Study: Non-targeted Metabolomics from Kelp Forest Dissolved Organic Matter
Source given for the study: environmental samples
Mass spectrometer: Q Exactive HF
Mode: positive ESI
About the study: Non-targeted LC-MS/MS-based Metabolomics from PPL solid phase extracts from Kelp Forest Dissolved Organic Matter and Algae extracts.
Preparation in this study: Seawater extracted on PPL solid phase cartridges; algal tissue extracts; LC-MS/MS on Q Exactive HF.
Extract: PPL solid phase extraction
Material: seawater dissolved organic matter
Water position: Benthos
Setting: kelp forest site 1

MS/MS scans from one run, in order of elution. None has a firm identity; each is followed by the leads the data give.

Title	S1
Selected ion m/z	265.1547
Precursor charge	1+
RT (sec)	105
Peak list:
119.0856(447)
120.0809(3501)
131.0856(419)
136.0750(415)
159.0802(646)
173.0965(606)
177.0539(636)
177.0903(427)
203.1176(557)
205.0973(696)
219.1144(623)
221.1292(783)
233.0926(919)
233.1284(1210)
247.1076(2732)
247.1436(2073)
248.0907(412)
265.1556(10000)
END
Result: Best ion formula, uncertain: C14H21N2O3+. Estimated probability 0.59.
Peak assignments: 265.1556 C14H21N2O3+ (precursor); 233.1284 C13H17N2O2+ (CH4O lost); 221.1292 C12H17N2O2+ (C2H4O lost); 205.0973 C11H13N2O2+ (C3H8O lost); 203.1176 C12H15N2O+ (C2H6O2 lost); 173.0965 C12H13O+ (C2H8N2O2 lost); 159.0802 C11H11O+; 131.0856 C10H11+; 120.0809 C8H10N+; 119.0856 C9H11+

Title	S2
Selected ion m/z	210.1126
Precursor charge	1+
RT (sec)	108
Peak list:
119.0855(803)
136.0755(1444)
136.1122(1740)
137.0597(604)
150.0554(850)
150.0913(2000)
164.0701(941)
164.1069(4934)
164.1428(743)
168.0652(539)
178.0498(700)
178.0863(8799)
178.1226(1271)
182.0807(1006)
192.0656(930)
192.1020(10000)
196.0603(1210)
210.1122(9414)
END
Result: Ion C11H16NO3+, likely [M+H]+ of C11H15NO3; structure open. Estimated probability 0.89.
Peak assignments: 210.1122 C11H16NO3+ (precursor); 192.1020 C11H14NO2+ (H2O lost); 178.0863 C10H12NO2+ (CH4O lost); 168.0652 C8H10NO3+ (C3H6 lost); 164.1069 C10H14NO+ (CH2O2 lost); 164.0701 C9H10NO2+ (C2H6O lost); 150.0913 C9H12NO+ (C2H4O2 lost); 150.0554 C8H8NO2+ (C3H8O lost); 137.0597 C8H9O2+ (C3H7NO lost); 136.1122 C9H14N+ (C2H2O3 lost); 136.0755 C8H10NO+ (C3H6O2 lost); 119.0855 C9H11+ (C2H5NO3 lost)

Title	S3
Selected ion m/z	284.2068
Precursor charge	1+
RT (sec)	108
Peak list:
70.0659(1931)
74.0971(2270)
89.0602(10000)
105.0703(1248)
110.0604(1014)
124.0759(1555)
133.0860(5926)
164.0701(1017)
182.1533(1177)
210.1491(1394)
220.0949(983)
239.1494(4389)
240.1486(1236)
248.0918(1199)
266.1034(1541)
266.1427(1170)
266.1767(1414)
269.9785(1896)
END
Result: Best ion formula, uncertain: C12H30NO6+. Estimated probability 0.82.
Peak assignments: 239.1494 C10H23O6+ (C2H7N lost); 133.0860 C6H13O3+; 105.0703 C8H9+; 89.0602 C4H9O2+

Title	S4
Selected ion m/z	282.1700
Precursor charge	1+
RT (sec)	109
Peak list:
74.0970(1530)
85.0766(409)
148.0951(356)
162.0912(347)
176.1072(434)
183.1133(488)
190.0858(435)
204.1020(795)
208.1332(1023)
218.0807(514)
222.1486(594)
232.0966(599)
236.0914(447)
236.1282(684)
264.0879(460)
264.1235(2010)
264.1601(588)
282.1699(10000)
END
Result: The ion is C15H24NO4+. Estimated probability 0.99.
Peak assignments: 282.1699 C15H24NO4+ (precursor); 264.1601 C15H22NO3+ (H2O lost); 236.1282 C13H18NO3+ (C2H6O lost); 222.1486 C13H20NO2+ (C2H4O2 lost); 208.1332 C12H18NO2+ (C3H6O2 lost); 204.1020 C12H14NO2+ (C3H10O2 lost); 176.1072 C11H14NO+; 162.0912 C10H12NO+; 74.0970 C4H12N+

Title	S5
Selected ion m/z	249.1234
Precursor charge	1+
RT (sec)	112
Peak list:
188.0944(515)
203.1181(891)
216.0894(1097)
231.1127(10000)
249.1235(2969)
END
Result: Ion C13H17N2O3+, likely [M+H]+ of C13H16N2O3; structure open. Estimated probability 0.74.
Peak assignments: 249.1235 C13H17N2O3+ (precursor); 231.1127 C13H15N2O2+ (H2O lost); 216.0894 C12H12N2O2+•; 203.1181 C12H15N2O+ (CH2O2 lost)
Ranked candidates for C13H16N2O3 [M+H]+: CC1=C(N2CC2)C(=O)C(CCO)=C(N2CC2)C1=O, p=0.07; Cc1c(CO)c2c(n1C)C(=O)C=C(N(C)C)C2=O, p=0.07; not listed, p=0.86

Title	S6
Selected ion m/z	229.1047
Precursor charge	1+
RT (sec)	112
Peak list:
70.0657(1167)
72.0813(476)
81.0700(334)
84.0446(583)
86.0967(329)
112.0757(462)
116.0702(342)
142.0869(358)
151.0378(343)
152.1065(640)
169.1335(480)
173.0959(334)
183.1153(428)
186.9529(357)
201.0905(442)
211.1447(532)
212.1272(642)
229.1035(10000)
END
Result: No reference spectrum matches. No confident formula. By mass alone: 112.0757 C6H10NO+, 86.0967 C5H12N+, 84.0446 C4H6NO+, 72.0813 C4H10N+, 70.0657 C4H8N+. Possible markers: 86.0967 (leucine or isoleucine immonium), 84.0446 (glutamate or glutamine fragment), 70.0657 (proline immonium).

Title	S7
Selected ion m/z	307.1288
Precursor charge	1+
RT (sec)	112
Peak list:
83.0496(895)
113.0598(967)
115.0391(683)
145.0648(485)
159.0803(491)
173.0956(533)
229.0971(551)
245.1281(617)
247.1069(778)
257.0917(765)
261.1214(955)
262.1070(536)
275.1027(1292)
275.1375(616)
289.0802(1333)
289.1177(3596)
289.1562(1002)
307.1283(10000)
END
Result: Ion C15H19N2O5+, likely [M+H]+ of C15H18N2O5; structure open.

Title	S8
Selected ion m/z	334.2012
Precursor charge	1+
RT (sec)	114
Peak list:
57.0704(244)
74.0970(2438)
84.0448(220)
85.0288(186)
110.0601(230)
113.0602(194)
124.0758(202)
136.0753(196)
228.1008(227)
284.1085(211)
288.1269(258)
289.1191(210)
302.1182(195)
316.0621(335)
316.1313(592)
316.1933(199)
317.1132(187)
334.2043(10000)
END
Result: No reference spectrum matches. Formula candidates: C19H28NO4+ (45% of fragment height). The first would be C19H27NO4 as [M+H]+. If C19H28NO4+: fragments: 136.0753 C8H10NO+, 124.0758 C7H10NO+, 113.0602 C6H9O2+, 110.0601 C6H8NO+, 85.0288 C4H5O2+, 84.0448 C4H6NO+, 74.0970 C4H12N+, 57.0704 C4H9+.

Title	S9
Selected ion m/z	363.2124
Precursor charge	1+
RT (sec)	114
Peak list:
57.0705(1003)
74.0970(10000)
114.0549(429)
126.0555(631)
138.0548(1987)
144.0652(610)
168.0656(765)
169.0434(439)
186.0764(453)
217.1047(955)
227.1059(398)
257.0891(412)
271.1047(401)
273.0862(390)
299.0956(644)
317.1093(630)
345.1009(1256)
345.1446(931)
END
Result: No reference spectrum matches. Formula candidates: C16H31N2O7+ (37% of fragment height). By mass alone: 126.0555 C6H8NO2+, 74.0970 C4H12N+.

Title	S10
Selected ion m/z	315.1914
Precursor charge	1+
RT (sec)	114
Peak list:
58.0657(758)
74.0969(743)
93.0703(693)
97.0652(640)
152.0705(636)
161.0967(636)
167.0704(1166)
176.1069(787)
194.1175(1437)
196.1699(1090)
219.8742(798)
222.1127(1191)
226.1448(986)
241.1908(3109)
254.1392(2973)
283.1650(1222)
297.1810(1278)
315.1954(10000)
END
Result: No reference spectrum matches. No confident formula. Neutral losses: H2O to 297.1810, CH4O to 283.1650, C2H2O3 to 241.1908. By mass alone: 97.0652 C6H9O+, 93.0703 C7H9+, 74.0969 C4H12N+, 58.0657 C3H8N+.

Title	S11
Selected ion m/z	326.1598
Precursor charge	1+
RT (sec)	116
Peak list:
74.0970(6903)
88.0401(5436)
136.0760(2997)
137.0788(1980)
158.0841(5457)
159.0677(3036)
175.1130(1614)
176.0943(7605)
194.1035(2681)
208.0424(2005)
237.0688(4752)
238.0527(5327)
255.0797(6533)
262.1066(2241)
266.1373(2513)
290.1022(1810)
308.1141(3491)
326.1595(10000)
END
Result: The ion is C16H24NO6+. A better scan would help confirm this.

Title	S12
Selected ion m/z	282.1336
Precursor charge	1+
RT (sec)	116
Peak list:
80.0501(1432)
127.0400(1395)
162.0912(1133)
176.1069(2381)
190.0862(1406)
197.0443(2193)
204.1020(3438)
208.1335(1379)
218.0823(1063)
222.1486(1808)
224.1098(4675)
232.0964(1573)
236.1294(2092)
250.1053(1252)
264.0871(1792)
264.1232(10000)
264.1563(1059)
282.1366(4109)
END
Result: Ion C14H20NO5+, likely [M+H]+ of C14H19NO5; structure open. Estimated probability 0.82.
Peak assignments: 282.1366 C14H20NO5+ (precursor); 264.1232 C14H18NO4+ (H2O lost); 236.1294 C13H18NO3+ (CH2O2 lost); 218.0823 C12H12NO3+ (C2H8O2 lost); 208.1335 C12H18NO2+ (C2H2O3 lost); 204.1020 C12H14NO2+ (C2H6O3 lost); 197.0443 C9H9O5+ (C5H11N lost); 190.0862 C11H12NO2+ (C3H8O3 lost); 176.1069 C11H14NO+; 162.0912 C10H12NO+; 127.0400 C6H7O3+; 80.0501 C5H6N+

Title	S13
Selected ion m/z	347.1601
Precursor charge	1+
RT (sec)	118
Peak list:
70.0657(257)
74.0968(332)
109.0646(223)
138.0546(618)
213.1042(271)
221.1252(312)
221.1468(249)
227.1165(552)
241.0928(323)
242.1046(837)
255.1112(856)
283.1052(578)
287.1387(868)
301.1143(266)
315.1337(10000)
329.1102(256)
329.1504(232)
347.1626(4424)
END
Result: Ion C18H23N2O5+, likely [M+H]+ of C18H22N2O5; structure open.

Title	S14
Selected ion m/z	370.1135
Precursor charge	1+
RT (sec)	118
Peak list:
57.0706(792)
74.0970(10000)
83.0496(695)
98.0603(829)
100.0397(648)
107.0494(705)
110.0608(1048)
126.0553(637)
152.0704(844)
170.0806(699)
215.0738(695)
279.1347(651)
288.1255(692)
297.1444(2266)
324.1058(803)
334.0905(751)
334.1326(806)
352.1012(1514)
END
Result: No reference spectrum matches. No confident formula. By mass alone: 126.0553 C6H8NO2+, 110.0608 C6H8NO+, 107.0494 C7H7O+, 100.0397 C4H6NO2+, 98.0603 C5H8NO+, 83.0496 C5H7O+, 74.0970 C4H12N+.

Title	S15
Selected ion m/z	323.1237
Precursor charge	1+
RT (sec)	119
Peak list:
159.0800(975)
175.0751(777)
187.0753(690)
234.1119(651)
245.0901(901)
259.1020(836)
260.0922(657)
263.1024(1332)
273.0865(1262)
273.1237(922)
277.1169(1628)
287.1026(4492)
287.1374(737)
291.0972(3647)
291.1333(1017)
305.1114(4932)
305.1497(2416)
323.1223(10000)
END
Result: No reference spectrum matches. No confident formula. Neutral losses: CH4O to 291.0972, 2 H2O to 287.1026, C2H4O2 to 263.1024.

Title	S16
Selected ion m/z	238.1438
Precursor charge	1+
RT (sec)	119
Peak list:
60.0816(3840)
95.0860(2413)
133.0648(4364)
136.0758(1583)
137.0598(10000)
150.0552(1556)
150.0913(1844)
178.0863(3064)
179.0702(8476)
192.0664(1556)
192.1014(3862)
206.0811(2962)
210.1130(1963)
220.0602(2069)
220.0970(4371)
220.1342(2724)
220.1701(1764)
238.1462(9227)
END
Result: Ion C13H20NO3+, likely [M+H]+ of C13H19NO3; structure open. Estimated probability 0.89.
Peak assignments: 238.1462 C13H20NO3+ (precursor); 220.1342 C13H18NO2+ (H2O lost); 210.1130 C11H16NO3+ (C2H4 lost); 179.0702 C10H11O3+ (C3H9N lost); 178.0863 C10H12NO2+ (C3H8O lost); 150.0913 C9H12NO+ (C4H8O2 lost); 150.0552 C8H8NO2+ (C5H12O lost); 137.0598 C8H9O2+; 136.0758 C8H10NO+; 133.0648 C9H9O+; 95.0860 C7H11+; 60.0816 C3H10N+

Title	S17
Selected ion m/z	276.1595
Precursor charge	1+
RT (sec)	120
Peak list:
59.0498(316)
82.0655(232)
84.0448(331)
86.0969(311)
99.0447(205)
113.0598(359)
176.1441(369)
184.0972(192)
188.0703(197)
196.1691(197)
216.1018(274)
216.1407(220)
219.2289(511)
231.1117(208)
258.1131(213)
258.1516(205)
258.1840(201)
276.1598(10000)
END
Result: Best ion formula, uncertain: C16H22NO3+. Estimated probability 0.68.
Peak assignments: 276.1598 C16H22NO3+ (precursor); 216.1018 C13H14NO2+ (C3H8O lost); 188.0703 C11H10NO2+ (C5H12O lost); 184.0972 C9H14NO3+ (C7H8 lost); 176.1441 C12H18N+; 113.0598 C6H9O2+; 99.0447 C5H7O2+; 86.0969 C5H12N+; 84.0448 C4H6NO+; 82.0655 C5H8N+; 59.0498 C3H7O+

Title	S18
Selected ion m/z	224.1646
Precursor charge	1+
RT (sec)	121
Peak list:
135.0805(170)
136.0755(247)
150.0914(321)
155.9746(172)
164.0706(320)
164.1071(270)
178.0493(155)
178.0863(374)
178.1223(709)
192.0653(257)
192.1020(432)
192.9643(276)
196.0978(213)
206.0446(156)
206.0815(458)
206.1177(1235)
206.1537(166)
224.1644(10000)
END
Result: Best ion formula, uncertain: C13H22NO2+.

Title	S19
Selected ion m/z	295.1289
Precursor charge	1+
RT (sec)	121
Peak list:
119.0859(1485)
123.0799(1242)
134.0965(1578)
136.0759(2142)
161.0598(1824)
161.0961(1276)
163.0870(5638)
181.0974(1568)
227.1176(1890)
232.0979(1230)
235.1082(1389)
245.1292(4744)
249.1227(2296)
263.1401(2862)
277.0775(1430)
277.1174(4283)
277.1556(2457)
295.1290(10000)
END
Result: Ion C14H19N2O5+, likely [M+H]+ of C14H18N2O5; structure open. Estimated probability 0.82.
Peak assignments: 295.1290 C14H19N2O5+ (precursor); 235.1082 C12H15N2O3+ (C2H4O2 lost); 232.0979 C13H14NO3+ (CH5NO2 lost); 181.0974 C9H13N2O2+; 163.0870 C9H11N2O+; 161.0961 C11H13O+; 161.0598 C10H9O2+; 136.0759 C8H10NO+; 134.0965 C9H12N+; 123.0799 C8H11O+; 119.0859 C9H11+
Ranked candidates for C14H18N2O5 [M+H]+: NC(=O)CCC(NC(Cc1ccccc1)C(=O)O)C(=O)O, p=0.14; not listed, p=0.86

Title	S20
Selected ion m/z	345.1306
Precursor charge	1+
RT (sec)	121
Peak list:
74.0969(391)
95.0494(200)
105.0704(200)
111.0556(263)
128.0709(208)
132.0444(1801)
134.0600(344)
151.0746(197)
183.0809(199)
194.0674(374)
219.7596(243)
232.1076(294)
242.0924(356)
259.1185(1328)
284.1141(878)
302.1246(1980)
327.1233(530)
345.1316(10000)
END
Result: Best ion formula, uncertain: C15H17N6O4+. Estimated probability 0.51.
Peak assignments: 345.1316 C15H17N6O4+ (precursor); 284.1141 C14H14N5O2+ (CH3NO2 lost); 242.0924 C13H12N3O2+; 232.1076 C10H12N6O+•; 194.0674 C7H8N5O2+; 134.0600 C8H8NO+; 132.0444 C8H6NO+; 128.0709 C6H10NO2+; 111.0556 C5H7N2O+; 105.0704 C8H9+; 95.0494 C6H7O+

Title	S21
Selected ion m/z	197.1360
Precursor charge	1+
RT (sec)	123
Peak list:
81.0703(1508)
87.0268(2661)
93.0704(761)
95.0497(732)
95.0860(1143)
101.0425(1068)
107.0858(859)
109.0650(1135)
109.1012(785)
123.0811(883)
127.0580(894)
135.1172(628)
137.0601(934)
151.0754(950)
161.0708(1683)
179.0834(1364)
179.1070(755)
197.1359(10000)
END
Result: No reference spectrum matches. No confident formula. By mass alone: 135.1172 C10H15+, 109.1012 C8H13+, 107.0858 C8H11+, 95.0860 C7H11+, 93.0704 C7H9+, 81.0703 C6H9+.

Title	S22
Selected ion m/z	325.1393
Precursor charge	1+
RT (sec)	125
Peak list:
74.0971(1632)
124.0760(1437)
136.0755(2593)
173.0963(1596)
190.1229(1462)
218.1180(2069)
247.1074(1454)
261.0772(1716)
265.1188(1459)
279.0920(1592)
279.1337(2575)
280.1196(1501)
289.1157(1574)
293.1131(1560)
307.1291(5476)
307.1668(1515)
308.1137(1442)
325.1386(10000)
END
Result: Best ion formula, uncertain: C15H21N2O6+. A better scan would help confirm this. Estimated probability 0.72.
Peak assignments: 325.1386 C15H21N2O6+ (precursor); 308.1137 C15H18NO6+ (NH3 lost); 307.1291 C15H19N2O5+ (H2O lost); 293.1131 C14H17N2O5+ (CH4O lost); 280.1196 C14H18NO5+ (CH3NO lost); 265.1188 C13H17N2O4+ (C2H4O2 lost); 261.0772 C14H13O5+ (CH8N2O lost); 218.1180 C13H16NO2+; 190.1229 C12H16NO+; 173.0963 C12H13O+; 136.0755 C8H10NO+; 124.0760 C7H10NO+; 74.0971 C4H12N+

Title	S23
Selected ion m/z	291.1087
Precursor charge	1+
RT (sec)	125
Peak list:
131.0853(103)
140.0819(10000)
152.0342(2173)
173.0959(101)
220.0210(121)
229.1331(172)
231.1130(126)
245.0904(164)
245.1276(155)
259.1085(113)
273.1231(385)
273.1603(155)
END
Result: Best ion formula, uncertain: C13H15N4O4+. Estimated probability 0.62.
Peak assignments: 152.0342 C7H6NO3+; 140.0819 C6H10N3O+

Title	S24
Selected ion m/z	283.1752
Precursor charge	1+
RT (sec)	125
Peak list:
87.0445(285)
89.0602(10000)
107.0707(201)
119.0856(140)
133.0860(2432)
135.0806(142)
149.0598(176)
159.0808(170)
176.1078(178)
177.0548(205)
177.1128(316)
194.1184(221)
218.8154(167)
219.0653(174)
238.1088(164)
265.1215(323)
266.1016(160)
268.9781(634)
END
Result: Likely Hexaethylene glycol, OCCOCCOCCOCCOCCOCCO (C12H26O7, [M+H]+). Class: Organooxygen compounds. Estimated probability 0.81.
Peak assignments: 133.0860 C6H13O3+; 89.0602 C4H9O2+
Ranked candidates for C12H26O7 [M+H]+: Hexaethylene glycol, OCCOCCOCCOCCOCCOCCO, p=0.81; not listed, p=0.19

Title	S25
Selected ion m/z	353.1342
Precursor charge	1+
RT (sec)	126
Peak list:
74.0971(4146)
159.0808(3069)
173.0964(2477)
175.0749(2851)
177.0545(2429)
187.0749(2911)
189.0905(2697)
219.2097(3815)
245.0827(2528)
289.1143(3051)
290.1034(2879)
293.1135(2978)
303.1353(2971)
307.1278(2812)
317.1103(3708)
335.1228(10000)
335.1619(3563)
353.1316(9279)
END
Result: Best ion formula, uncertain: C16H21N2O7+. A better scan would help confirm this. Estimated probability 0.89.
Peak assignments: 353.1316 C16H21N2O7+ (precursor); 293.1135 C14H17N2O5+ (C2H4O2 lost); 290.1034 C15H16NO5+ (CH5NO2 lost); 187.0749 C12H11O2+; 177.0545 C10H9O3+; 175.0749 C11H11O2+; 173.0964 C12H13O+; 159.0808 C11H11O+; 74.0971 C4H12N+
